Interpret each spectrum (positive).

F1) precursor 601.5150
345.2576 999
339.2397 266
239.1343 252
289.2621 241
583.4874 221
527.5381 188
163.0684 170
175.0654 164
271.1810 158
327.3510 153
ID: Ion formula C39H69O4+; adduct and structure open. This scan alone may not settle the call. Much of the strong signal is not assigned to this ion. Eluted at 2825 s.

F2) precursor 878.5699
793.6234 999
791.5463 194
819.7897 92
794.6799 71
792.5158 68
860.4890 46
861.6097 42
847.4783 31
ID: Tentative composition C45H85NO13P+. Another ion of the same compound would help confirm this. Much of the strong signal is not assigned to this ion. Eluted at 2831 s.

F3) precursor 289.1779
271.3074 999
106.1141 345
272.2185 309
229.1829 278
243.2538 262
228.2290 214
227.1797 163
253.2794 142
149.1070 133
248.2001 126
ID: Ion formula C18H25O3+; adduct and structure open. This scan alone may not settle the call. Much of the strong signal is not assigned to this ion. Eluted at 2790 s.

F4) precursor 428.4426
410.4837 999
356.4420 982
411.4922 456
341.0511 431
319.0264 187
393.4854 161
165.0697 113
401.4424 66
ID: Tentative composition C27H58NO2+. This scan alone may not settle the call. Eluted at 2793 s.

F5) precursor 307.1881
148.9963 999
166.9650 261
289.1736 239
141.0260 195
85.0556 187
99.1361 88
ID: Ion formula C18H27O4+; adduct and structure open. This scan alone may not settle the call. Much of the strong signal is not assigned to this ion. Eluted at 2784 s.

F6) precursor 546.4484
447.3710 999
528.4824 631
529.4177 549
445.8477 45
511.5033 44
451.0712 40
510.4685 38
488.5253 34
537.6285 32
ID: Tentative composition C34H60NO4+. Eluted at 2842 s.

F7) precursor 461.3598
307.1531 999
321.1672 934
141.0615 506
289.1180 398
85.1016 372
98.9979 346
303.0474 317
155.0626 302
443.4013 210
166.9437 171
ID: Ion formula C29H49O4+; adduct and structure open. This scan alone may not settle the call. Much of the strong signal is not assigned to this ion. Eluted at 2847 s.

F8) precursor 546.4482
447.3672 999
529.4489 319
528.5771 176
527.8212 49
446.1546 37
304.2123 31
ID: Tentative composition C34H60NO4+. Eluted at 2774 s.
Peaks: 529.4489 C34H59NO3+•; 447.3672 C28H49NO3+•

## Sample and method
Source: Homo sapiens
Mass spectrometer: LTQ Orbitrap Velos
This injection: method: lipidomics, positive mode; treatment: MERS-CoV delta35 mutant infection; time: 0 hours; material: Calu-3 2B4 cells
Dataset: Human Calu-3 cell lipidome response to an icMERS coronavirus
